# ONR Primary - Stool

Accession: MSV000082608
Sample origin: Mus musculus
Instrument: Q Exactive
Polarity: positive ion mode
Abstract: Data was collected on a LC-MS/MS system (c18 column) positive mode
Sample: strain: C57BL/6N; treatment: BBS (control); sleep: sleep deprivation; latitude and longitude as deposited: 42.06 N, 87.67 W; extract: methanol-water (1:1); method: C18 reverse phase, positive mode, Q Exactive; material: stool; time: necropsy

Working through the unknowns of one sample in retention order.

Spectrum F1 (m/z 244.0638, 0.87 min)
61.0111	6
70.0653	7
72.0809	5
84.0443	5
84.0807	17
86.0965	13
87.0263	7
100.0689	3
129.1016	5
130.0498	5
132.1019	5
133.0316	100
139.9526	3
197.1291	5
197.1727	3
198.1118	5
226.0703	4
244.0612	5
Ion C10H14NO4S+, likely [M+H]+ of C10H13NO4S; structure open. A better scan would help confirm this.

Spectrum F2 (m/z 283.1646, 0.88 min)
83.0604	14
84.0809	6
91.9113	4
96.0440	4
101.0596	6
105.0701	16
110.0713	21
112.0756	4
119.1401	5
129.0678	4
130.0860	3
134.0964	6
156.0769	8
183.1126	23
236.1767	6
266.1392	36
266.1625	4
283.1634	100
Losses from the precursor: NH3 to 266.1392. Ion formula probably C14H23N2O4+.

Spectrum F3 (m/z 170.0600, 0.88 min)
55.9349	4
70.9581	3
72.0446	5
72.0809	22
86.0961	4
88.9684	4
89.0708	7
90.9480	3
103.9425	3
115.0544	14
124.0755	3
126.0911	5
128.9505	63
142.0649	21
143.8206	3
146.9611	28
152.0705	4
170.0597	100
Losses from the precursor: CO to 142.0649. Main product ions: 142.0649 C10H8N+, 115.0544 C9H7+. Composition C11H8NO+; not identified further.

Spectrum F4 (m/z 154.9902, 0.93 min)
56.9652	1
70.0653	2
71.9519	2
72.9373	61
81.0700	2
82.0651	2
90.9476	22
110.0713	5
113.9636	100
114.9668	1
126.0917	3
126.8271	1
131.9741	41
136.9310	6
Reads as inorganic or metal-containing ion.

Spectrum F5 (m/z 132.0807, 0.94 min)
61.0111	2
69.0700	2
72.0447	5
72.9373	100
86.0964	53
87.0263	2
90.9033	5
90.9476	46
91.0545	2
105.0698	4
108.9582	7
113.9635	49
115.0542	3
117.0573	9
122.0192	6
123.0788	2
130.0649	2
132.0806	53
Ion formula probably C9H10N+. Some main peaks are unassigned, so the spectrum may be mixed.

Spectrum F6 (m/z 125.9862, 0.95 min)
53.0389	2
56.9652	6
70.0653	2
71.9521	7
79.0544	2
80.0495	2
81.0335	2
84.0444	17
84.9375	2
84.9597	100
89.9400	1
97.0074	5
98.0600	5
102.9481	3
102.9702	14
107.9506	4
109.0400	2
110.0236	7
Probably not a sample metabolite as such: calcium adduct ion, CaC3H4NO2+.

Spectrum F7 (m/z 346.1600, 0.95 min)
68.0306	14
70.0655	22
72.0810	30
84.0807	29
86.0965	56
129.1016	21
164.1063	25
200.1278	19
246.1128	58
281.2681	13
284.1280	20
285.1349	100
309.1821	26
Fragments with one fitting formula: 86.0965 C5H12N+, 84.0807 C5H10N+, 72.0810 C4H10N+, 70.0655 C4H8N+. Often a marker: 86.0965 (leucine or isoleucine immonium), 84.0807 (lysine or pipecolate immonium), 70.0655 (proline immonium); isomers are possible.

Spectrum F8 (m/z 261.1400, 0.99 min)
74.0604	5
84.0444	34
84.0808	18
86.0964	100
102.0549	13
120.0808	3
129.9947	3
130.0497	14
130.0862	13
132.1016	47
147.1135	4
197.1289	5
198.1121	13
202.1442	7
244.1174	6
Fragments with one fitting formula: 132.1016 C6H14NO2+.

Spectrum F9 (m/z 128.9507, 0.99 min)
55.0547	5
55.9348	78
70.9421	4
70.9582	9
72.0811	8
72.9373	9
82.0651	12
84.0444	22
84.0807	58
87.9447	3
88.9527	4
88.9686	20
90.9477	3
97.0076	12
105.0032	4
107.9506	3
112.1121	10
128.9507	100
Reads as inorganic or metal-containing ion.

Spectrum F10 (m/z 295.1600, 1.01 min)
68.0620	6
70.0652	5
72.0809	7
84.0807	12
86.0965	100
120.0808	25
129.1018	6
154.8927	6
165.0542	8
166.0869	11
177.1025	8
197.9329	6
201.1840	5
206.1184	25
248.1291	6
Fragments with one fitting formula: 120.0808 C8H10N+, 86.0965 C5H12N+, 84.0807 C5H10N+, 72.0809 C4H10N+, 70.0652 C4H8N+. Often a marker: 120.0808 (phenylalanine immonium), 86.0965 (leucine or isoleucine immonium); isomers are possible.

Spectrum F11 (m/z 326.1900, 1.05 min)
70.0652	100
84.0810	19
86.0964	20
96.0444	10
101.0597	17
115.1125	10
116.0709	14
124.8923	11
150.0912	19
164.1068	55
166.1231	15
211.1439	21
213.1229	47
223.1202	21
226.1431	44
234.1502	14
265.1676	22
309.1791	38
Fragments with one fitting formula: 166.1231 C10H16NO+, 164.1068 C10H14NO+, 150.0912 C9H12NO+, 116.0709 C5H10NO2+, 101.0597 C5H9O2+, 86.0964 C5H12N+, 84.0810 C5H10N+, 70.0652 C4H8N+. Often a marker: 86.0964 (leucine or isoleucine immonium), 84.0810 (lysine or pipecolate immonium), 70.0652 (proline immonium); isomers are possible.

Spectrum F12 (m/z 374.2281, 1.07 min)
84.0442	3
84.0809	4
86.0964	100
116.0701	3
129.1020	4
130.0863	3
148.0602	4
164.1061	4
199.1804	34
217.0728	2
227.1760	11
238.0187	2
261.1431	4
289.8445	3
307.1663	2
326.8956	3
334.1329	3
[M+H]+ of C17H31N3O6; a weak lead is Ile-Ile-Glu, CCC(C)C(N)C(=O)NC(C(=O)NC(CCC(=O)O)C(=O)O)C(C)CC or something close to it.
Structure candidates for C17H31N3O6 [M+H]+, most likely first: Ile-Ile-Glu, CCC(C)C(N)C(=O)NC(C(=O)NC(CCC(=O)O)C(=O)O)C(C)CC 0.16; Leu-Leu-Glu, CC(C)CC(N)C(=O)NC(CC(C)C)C(=O)NC(CCC(=O)O)C(=O)O 0.10; Ile-Leu-Glu, CCC(C)C(N)C(=O)NC(CC(C)C)C(=O)NC(CCC(=O)O)C(=O)O 0.07; Leu-Ile-Glu, CCC(C)C(NC(=O)C(N)CC(C)C)C(=O)NC(CCC(=O)O)C(=O)O 0.05; not listed 0.62

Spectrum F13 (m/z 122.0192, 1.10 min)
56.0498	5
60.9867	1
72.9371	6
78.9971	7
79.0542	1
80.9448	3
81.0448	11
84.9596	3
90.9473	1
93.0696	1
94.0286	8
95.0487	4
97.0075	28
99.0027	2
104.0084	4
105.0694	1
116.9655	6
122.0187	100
Losses from the precursor: H2O to 104.0084.

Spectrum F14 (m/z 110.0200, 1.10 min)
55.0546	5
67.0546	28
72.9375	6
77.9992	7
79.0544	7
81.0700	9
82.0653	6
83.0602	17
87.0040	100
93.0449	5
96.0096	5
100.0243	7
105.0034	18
Probably not a sample metabolite as such: magnesium adduct ion, MgC2H4N3O+. A better scan would help confirm this.

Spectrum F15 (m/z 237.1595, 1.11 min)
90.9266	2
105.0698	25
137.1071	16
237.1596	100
Ion formula probably C13H21N2O2+.
Structure candidates for C13H20N2O2 [M+H]+, most likely first: tert-butyl N-[(3-methylphenyl)methylamino]carbamate, Cc1cccc(CNNC(=O)OC(C)(C)C)c1 0.12; not listed 0.88
